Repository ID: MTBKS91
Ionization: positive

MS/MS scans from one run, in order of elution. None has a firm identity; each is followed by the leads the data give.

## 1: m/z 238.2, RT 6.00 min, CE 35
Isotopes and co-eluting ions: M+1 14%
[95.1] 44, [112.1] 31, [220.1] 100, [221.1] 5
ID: Tentative composition C13H24N3O+. The call may need more than this one scan.

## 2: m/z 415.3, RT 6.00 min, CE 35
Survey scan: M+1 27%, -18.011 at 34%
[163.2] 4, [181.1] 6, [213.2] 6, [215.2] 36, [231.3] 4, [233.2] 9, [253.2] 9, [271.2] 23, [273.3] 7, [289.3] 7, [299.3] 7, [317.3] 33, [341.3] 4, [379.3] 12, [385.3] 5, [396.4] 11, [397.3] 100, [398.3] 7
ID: Tentative composition C27H43O3+. The call may need more than this one scan.

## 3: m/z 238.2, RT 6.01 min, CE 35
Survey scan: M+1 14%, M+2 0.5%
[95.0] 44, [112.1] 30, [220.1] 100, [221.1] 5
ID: Tentative composition C13H24N3O+. The call may need more than this one scan.

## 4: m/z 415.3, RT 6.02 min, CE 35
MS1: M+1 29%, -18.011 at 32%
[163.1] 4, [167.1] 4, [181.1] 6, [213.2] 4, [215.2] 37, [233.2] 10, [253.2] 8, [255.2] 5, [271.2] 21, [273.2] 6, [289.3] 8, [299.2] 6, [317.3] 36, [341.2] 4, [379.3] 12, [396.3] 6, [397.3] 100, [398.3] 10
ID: Tentative composition C27H43O3+. The call may need more than this one scan.

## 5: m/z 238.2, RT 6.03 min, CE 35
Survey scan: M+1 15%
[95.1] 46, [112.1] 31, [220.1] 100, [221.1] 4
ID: Tentative composition C13H24N3O+. The call may need more than this one scan.

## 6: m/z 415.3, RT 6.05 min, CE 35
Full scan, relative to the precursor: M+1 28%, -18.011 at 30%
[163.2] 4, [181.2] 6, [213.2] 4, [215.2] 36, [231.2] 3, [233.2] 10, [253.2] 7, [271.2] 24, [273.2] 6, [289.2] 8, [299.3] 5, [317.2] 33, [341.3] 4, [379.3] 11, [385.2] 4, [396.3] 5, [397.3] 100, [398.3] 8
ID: Tentative composition C27H43O3+. The call may need more than this one scan.

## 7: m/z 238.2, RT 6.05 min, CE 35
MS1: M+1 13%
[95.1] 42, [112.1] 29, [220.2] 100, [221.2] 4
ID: Tentative composition C13H24N3O+. The call may need more than this one scan.

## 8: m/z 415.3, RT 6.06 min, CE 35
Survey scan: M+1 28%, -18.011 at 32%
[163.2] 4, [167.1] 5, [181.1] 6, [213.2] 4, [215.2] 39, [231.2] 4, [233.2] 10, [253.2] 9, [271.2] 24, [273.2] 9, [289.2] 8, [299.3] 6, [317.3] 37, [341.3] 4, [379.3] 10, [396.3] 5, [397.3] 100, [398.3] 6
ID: Tentative composition C27H43O3+. The call may need more than this one scan.

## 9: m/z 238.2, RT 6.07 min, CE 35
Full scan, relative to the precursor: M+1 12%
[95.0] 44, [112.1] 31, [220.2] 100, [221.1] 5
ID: Tentative composition C13H24N3O+. The call may need more than this one scan.

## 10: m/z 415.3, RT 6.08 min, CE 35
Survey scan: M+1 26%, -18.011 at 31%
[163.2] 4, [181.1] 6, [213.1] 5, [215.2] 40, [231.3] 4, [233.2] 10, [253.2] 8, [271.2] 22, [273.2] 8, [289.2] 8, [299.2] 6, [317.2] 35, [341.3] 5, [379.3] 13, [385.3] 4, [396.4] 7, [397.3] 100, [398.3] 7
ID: Tentative composition C27H43O3+. The call may need more than this one scan.

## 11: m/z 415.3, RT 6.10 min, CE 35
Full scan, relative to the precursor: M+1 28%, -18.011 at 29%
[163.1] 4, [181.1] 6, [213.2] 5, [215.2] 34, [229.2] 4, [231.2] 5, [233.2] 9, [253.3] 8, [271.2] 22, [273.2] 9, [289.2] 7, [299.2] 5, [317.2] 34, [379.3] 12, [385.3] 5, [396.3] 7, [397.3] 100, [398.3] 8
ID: Tentative composition C27H43O3+. The call may need more than this one scan.

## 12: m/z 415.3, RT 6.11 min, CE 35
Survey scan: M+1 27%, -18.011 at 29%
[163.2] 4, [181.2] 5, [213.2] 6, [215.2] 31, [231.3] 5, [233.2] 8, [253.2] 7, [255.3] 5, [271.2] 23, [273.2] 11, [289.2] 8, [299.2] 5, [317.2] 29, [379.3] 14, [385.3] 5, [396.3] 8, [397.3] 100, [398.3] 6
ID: Tentative composition C27H43O3+. The call may need more than this one scan.

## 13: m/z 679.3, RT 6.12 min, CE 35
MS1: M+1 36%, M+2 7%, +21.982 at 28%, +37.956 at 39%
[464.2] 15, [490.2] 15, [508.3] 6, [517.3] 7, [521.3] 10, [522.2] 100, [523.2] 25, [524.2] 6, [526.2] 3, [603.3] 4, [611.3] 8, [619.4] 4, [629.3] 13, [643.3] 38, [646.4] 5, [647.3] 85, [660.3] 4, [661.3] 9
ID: Tentative composition C35H43N4O10+. The call may need more than this one scan.

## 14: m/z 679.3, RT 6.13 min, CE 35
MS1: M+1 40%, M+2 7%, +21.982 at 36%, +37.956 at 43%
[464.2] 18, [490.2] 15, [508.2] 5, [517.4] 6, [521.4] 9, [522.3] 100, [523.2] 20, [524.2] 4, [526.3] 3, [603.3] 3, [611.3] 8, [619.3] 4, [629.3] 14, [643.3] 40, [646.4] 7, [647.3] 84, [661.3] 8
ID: Tentative composition C35H43N4O10+. The call may need more than this one scan.

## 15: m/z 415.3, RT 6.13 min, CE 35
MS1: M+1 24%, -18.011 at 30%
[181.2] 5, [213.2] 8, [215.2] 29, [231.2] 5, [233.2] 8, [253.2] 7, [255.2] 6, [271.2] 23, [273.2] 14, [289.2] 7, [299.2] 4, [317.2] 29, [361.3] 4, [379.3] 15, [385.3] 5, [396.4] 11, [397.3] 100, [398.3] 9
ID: Tentative composition C27H43O3+. The call may need more than this one scan.

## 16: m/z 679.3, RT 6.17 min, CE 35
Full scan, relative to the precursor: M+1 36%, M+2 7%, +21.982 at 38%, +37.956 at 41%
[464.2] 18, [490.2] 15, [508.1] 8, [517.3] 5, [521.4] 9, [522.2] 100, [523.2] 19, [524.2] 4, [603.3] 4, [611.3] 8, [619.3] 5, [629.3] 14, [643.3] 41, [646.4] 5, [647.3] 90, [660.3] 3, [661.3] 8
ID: Tentative composition C35H43N4O10+. The call may need more than this one scan.

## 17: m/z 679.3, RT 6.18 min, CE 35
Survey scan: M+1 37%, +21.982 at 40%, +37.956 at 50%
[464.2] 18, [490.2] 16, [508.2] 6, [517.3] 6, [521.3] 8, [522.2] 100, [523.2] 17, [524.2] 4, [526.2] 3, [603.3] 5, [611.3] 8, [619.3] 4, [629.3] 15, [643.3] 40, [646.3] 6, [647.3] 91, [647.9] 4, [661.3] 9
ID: Tentative composition C35H43N4O10+. The call may need more than this one scan.

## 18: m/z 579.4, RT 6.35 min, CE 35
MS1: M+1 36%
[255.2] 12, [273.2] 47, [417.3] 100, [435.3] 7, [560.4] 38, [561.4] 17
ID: Tentative composition C33H55O8+. The call may need more than this one scan.

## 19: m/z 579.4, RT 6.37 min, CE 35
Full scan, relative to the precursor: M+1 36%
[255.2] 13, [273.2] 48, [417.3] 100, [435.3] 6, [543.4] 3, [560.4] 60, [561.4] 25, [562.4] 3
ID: Tentative composition C33H55O8+. The call may need more than this one scan.

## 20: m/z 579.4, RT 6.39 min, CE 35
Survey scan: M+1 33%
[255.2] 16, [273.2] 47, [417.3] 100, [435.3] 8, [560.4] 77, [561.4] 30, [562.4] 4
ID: Tentative composition C33H55O8+. The call may need more than this one scan.

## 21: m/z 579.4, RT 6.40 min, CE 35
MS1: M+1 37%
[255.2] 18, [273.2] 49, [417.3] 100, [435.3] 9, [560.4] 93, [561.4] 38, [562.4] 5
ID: Tentative composition C33H55O8+. The call may need more than this one scan.

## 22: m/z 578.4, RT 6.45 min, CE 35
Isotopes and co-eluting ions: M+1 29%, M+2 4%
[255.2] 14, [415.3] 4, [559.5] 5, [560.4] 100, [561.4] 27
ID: Tentative composition C33H56NO7+. The call may need more than this one scan.

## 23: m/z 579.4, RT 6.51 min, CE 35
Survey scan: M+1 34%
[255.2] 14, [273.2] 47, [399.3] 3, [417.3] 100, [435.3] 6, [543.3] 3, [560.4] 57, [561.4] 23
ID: Tentative composition C33H55O8+. The call may need more than this one scan.

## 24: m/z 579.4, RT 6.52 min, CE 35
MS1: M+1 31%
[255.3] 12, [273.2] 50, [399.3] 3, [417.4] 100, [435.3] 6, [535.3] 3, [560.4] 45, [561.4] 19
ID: Tentatively Timosaponin a1, CC1CCC2(OC1)OC1CC3C4CCC5CC(OC6OC(CO)C(O)C(O)C6O)CCC5(C)C4CCC3(C)C1C2C or a related isomer (C33H54O8, [M+H]+). The call may need more than this one scan.
Possible structures for C33H54O8 [M+H]+ (probability): Timosaponin a1, CC1CCC2(OC1)OC1CC3C4CCC5CC(OC6OC(CO)C(O)C(O)C6O)CCC5(C)C4CCC3(C)C1C2C, p=0.17 | CC1CCC2(OC1)OC1CC3C4CCC5CC(OC(O)C(O)=C(O)C(O)CCO)CCC5(C)C4CCC3(C)C1C2C, p=0.03 | other, p=0.80

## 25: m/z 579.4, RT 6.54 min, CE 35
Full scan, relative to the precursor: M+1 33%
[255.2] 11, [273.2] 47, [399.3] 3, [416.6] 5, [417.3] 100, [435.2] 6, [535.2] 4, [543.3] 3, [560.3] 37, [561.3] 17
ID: Tentative composition C33H55O8+. The call may need more than this one scan.
